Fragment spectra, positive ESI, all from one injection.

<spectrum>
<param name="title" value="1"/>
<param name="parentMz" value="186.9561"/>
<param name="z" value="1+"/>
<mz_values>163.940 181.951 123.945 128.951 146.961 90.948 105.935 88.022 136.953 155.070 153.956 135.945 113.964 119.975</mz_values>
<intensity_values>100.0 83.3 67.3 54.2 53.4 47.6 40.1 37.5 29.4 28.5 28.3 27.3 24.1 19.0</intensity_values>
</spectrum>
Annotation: Reads as inorganic or metal-containing ion. Retention time: 0.2 min.

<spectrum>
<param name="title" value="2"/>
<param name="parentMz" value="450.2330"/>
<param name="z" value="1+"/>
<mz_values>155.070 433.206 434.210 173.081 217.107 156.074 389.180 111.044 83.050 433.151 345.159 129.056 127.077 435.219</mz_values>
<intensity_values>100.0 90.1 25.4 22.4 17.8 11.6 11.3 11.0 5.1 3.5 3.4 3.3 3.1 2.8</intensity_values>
<annotation>"" "C20H33O10+ (NH3 lost)" "" "C8H13O4+" "C10H17O5+" "" "C18H29O9+ (C2H7NO lost)" "C6H7O2+" "C5H7O+" "" "" "" "" ""</annotation>
</spectrum>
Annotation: Likely 1,4,7,14,17,20-hexaoxacyclohexacosane-8,13,21,26-tetrone, O=C1CCCCC(=O)OCCOCCOC(=O)CCCCC(=O)OCCOCCO1 (C20H32O10, [M+NH4]+). Likely class: Carboxylic acids and derivatives. Retention time: 0.2 min.
Structure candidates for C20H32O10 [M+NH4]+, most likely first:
74% 1,4,7,14,17,20-hexaoxacyclohexacosane-8,13,21,26-tetrone, O=C1CCCCC(=O)OCCOCCOC(=O)CCCCC(=O)OCCOCCO1
26% other

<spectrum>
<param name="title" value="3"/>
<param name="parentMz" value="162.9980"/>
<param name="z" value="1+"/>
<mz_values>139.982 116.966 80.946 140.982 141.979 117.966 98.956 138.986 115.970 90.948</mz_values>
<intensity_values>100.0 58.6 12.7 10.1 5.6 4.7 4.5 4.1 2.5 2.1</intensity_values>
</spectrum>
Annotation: Reads as inorganic or metal-containing ion. Retention time: 0.2 min.

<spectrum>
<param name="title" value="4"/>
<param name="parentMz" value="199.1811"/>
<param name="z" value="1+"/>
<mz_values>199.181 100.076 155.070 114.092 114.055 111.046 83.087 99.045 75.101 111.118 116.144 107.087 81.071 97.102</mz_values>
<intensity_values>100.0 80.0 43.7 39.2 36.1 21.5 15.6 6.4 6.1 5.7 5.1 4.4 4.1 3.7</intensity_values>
<annotation>"C11H23N2O+ (precursor)" "C5H10NO+ (C6H13N lost)" "" "C6H12NO+ (C5H11N lost)" "" "" "" "" "" "C8H15+ (C3H8N2O lost)" "C7H18N+ (C4H5NO lost)" "" "C6H9+ (C5H14N2O lost)" "C7H13+ (C4H10N2O lost)"</annotation>
</spectrum>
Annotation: Tentative composition C11H23N2O+. A better scan would help confirm this. Retention time: 0.1 min.

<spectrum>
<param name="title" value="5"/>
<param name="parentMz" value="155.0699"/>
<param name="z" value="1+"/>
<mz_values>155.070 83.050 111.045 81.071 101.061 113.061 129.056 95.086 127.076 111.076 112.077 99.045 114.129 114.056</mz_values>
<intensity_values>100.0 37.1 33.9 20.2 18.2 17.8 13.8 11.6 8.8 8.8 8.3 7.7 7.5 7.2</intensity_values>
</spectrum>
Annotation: Ion formula C8H11O3+; adduct and structure open. A better scan would help confirm this. Retention time: 0.1 min.

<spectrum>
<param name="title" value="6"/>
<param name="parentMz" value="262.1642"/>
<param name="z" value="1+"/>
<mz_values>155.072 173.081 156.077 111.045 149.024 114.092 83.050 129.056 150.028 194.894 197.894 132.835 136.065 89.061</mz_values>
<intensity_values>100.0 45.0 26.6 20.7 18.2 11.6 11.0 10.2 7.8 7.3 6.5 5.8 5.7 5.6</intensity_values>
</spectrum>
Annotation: Tentative composition C12H24NO5+. A better scan would help confirm this. Retention time: 0.2 min.

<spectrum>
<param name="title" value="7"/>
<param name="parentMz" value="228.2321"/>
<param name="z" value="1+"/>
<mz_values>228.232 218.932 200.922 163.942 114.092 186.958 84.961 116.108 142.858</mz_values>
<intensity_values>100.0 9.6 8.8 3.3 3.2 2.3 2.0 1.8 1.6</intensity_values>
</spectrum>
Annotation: Reads as inorganic or metal-containing ion. Retention time: 0.2 min.

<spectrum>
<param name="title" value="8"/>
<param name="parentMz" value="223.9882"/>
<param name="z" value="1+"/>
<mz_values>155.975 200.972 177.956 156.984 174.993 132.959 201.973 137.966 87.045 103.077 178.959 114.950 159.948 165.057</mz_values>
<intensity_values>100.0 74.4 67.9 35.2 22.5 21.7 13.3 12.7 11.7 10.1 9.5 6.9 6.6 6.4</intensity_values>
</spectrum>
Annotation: Reads as inorganic or metal-containing ion. Retention time: 0.2 min.

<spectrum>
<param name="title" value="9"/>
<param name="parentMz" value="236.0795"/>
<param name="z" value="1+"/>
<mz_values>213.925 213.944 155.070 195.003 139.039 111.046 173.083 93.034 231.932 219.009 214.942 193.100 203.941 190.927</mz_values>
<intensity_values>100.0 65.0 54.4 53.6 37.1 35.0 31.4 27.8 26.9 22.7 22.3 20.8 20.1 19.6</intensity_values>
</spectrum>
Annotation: Small ions: 93.034 C6H5O+. Retention time: 0.3 min.

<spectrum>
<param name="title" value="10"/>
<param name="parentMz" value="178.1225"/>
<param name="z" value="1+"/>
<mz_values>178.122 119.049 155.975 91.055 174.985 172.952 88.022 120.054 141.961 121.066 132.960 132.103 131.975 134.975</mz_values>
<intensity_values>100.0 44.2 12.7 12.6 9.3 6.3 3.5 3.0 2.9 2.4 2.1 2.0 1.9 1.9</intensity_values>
<annotation>"C11H16NO+ (precursor)" "C8H7O+ (C3H9N lost)" "" "C7H7+ (C4H9NO lost)" "" "" "" "" "" "" "" "" "" ""</annotation>
</spectrum>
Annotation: Tentative composition C11H16NO+. Retention time: 0.2 min.

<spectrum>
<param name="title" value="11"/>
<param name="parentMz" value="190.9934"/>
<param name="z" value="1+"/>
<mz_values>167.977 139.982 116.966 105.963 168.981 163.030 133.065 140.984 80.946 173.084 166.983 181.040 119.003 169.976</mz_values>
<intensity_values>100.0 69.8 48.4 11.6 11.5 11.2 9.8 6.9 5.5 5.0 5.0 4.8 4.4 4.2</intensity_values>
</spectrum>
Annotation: Reads as inorganic or metal-containing ion. Retention time: 0.3 min.

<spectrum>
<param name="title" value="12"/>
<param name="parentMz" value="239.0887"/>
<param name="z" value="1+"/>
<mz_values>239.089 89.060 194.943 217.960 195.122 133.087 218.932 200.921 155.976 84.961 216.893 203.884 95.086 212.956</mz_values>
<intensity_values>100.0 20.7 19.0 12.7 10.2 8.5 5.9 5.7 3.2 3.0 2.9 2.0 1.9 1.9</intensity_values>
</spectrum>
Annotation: Ion formula C10H16NaO5+; adduct and structure open. Another ion of the same compound would help confirm this. Retention time: 0.2 min.

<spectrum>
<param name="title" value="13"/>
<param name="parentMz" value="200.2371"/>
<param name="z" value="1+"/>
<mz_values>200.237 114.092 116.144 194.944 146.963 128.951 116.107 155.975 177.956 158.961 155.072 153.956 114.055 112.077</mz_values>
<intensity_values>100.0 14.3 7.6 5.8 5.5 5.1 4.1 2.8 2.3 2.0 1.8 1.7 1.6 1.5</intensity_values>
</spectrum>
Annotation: Tentative composition C13H30N+. Retention time: 0.3 min.

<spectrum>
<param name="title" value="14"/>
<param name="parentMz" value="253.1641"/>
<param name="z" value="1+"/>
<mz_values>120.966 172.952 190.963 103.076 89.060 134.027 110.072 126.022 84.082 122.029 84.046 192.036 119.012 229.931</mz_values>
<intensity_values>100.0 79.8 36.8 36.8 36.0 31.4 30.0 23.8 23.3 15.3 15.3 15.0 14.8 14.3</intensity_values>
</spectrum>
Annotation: Small ions: 103.076 C5H11O2+, 89.060 C4H9O2+. Retention time: 0.3 min.

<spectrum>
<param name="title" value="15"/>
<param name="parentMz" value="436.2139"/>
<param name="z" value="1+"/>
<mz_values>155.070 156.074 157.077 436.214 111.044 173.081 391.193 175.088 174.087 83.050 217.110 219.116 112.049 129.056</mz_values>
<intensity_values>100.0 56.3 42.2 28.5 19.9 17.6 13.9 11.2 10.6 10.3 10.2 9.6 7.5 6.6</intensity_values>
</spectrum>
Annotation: Reads as magnesium adduct ion (MgC16H34N3O9+). Retention time: 0.1 min.

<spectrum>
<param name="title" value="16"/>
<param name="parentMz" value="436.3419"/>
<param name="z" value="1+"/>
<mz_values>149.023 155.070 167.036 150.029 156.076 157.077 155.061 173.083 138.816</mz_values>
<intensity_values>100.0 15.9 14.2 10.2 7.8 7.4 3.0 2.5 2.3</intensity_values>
<annotation>"C8H5O3+" "" "" "" "" "" "" "" ""</annotation>
</spectrum>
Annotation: C26H46NO4+; most likely C26H42O4 as [M+NH4]+. No structure assigned. Likely class: Benzene and substituted derivatives. A better scan would help confirm this. Retention time: 0.2 min.
Structure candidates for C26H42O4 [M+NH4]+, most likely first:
7% Dinonyl phthalate, CCCCCCCCCOC(=O)c1ccccc1C(=O)OCCCCCCCCC
3% dinonan-2-yl benzene-1,3-dicarboxylate, CCCCCCCC(C)OC(=O)c1cccc(C(=O)OC(C)CCCCCCC)c1
90% other

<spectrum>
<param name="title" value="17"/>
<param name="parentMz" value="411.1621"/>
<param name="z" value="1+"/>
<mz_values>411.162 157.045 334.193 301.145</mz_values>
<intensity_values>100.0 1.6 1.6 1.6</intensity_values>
<annotation>"C22H21F2N4O2+ (precursor)" "" "" "C19H17N4+ (C3H4F2O2 lost)"</annotation>
</spectrum>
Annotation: Tentative composition C22H21F2N4O2+. Retention time: 0.2 min.

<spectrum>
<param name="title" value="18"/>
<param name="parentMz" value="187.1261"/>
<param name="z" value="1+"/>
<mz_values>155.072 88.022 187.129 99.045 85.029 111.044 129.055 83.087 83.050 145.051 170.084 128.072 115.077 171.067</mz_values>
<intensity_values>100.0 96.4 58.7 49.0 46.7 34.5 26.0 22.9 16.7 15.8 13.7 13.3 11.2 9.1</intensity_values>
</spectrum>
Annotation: Reads as inorganic or metal-containing ion. A better scan would help confirm this. Retention time: 0.1 min.

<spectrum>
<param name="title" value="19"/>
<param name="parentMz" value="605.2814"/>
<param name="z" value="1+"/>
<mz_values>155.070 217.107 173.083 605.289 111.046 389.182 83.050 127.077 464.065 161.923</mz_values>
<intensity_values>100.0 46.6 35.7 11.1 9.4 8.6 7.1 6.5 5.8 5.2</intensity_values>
<annotation>"" "C10H17O5+" "" "C28H45O14+ (precursor)" "" "C18H29O9+" "" "" "" ""</annotation>
</spectrum>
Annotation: Tentative composition C28H45O14+. Retention time: 0.1 min.

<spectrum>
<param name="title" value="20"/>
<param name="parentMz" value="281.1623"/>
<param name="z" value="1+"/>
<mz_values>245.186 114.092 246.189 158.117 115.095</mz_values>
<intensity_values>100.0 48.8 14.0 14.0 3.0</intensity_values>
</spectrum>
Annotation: Losses from the precursor: HCl to 245.186. Small ions: 114.092 C6H12NO+. Retention time: 0.3 min.

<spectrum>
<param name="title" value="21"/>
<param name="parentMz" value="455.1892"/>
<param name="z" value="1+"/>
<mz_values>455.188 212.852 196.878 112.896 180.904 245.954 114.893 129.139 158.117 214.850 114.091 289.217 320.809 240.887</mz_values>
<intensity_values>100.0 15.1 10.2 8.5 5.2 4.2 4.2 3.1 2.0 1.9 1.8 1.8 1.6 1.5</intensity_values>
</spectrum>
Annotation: Ion formula C20H32NaO10+; adduct and structure open. Another ion of the same compound would help confirm this. Retention time: 0.3 min.

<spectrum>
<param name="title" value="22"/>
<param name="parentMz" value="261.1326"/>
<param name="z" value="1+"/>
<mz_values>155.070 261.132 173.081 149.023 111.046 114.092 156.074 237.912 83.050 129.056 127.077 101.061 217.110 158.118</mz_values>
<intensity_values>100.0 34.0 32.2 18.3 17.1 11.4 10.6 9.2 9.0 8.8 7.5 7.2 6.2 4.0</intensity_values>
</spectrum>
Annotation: Reads as magnesium adduct ion (MgC12H19N3O2+). Retention time: 0.2 min.

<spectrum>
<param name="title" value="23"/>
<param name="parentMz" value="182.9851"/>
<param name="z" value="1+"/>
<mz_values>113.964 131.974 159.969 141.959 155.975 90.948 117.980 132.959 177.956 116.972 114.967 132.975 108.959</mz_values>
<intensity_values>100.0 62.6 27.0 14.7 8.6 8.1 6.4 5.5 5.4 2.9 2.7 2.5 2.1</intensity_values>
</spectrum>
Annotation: Reads as inorganic or metal-containing ion. Retention time: 0.2 min.

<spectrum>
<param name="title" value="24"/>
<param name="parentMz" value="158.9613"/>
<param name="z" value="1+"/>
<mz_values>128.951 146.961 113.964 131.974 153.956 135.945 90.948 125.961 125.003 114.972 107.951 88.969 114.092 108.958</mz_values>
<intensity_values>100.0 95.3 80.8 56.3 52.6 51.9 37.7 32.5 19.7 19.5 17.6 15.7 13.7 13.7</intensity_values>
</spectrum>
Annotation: Reads as inorganic or metal-containing ion. Retention time: 0.2 min.

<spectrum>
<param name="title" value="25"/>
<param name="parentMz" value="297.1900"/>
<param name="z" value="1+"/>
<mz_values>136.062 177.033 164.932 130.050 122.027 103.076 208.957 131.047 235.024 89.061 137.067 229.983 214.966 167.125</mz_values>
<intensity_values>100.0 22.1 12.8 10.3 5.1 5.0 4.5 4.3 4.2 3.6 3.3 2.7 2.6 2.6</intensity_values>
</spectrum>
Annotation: Tentative composition C13H29O7+. A better scan would help confirm this. Much of the strong signal is not assigned to this ion. Retention time: 0.3 min.

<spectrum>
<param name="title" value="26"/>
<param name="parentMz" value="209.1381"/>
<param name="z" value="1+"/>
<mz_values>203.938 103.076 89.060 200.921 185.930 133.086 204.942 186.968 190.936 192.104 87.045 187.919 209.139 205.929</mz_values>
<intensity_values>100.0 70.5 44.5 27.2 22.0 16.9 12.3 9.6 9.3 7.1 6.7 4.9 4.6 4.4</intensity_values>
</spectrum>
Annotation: Ion formula C9H21O5+; adduct and structure open. Much of the strong signal is not assigned to this ion. Retention time: 0.2 min.

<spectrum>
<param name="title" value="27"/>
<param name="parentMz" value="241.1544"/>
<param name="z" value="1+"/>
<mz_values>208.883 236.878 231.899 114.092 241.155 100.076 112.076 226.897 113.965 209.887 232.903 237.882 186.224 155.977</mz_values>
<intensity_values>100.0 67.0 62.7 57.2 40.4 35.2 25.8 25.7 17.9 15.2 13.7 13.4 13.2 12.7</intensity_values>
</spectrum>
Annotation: Tentative composition C12H21N2O3+. A better scan would help confirm this. Much of the strong signal is not assigned to this ion. Retention time: 0.2 min.

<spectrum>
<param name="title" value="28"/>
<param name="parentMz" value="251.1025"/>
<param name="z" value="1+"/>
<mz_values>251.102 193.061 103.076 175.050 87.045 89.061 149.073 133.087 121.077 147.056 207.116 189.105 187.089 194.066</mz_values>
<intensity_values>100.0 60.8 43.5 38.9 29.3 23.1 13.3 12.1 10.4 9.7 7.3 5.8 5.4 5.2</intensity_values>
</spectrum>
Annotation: Tentative formulas, best first: C12H15N2O4+ 0.34. Small ions: 103.076 C5H11O2+. Retention time: 0.1 min.

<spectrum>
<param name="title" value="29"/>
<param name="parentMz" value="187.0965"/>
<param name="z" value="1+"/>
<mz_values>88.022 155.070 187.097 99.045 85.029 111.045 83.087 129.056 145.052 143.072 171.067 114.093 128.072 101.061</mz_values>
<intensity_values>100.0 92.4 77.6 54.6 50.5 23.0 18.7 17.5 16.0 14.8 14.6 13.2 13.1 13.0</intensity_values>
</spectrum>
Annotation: Reads as inorganic or metal-containing ion. A better scan would help confirm this. Retention time: 0.1 min.

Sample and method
Source: Homo sapiens
MS platform: Q Exactive
Preparation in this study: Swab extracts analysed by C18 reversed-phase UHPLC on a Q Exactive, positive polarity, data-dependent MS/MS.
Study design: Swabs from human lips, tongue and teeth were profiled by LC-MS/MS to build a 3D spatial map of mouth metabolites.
Material: mouth swab
Method: C18 RP-UHPLC, Q Exactive, positive mode
Dataset: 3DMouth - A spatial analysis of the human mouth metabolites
Keywords: Human, Swab, Mouth, Teeth
